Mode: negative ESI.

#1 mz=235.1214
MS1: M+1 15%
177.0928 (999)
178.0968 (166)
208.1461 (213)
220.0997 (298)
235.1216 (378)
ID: Tentative composition C11H15N4O2-. This scan alone may not settle the call. RT = 6.2 min

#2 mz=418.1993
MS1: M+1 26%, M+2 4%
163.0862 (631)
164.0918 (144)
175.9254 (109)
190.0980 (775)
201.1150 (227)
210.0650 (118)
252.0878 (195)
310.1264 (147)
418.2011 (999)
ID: Likely formula C22H25N7O2 ([M-H]-, ion C22H24N7O2-). Confidence 0.74. RT = 5.4 min.
Assigned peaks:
163.0862: C7H9N5-•
190.0980: C10H12N3O-
201.1150: C11H13N4-
418.2011: precursor

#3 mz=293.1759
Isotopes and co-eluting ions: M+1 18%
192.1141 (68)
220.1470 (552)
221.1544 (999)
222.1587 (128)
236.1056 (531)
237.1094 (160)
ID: [M-H]- of C17H26O4; a weak lead is CC(C)(C)C1=CC(O)(CCC(=O)O)C=C(C(C)(C)C)C1=O or something close to it. Confidence 0.51. RT = 5.5 min.
Assigned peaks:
220.1470: C14H20O2-•
221.1544: C14H21O2- (loss of C3H4O2)
236.1056: C13H16O4-•
Ranked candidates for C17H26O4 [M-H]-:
CC(C)(C)C1=CC(O)(CCC(=O)O)C=C(C(C)(C)C)C1=O: 0.44
2-(3,5-ditert-butyl-4-hydroxyphenoxy)propanoic acid, CC(Oc1cc(C(C)(C)C)c(O)c(C(C)(C)C)c1)C(=O)O: 0.10
other: 0.46

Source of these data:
Species: Asparagopsis taxiformis
Acquired on: Bruker timsTOF
Preparation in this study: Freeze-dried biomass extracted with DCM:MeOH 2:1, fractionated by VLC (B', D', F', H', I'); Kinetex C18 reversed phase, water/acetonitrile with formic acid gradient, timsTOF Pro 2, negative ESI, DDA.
Material: gametophyte thalli
Sampling year: 2021
Time: Winter
Sample: temp: 20; chromatography: Reversed phase; Phenomenex Kinetex C18 (50 x 2.1mm,1.7um)
Data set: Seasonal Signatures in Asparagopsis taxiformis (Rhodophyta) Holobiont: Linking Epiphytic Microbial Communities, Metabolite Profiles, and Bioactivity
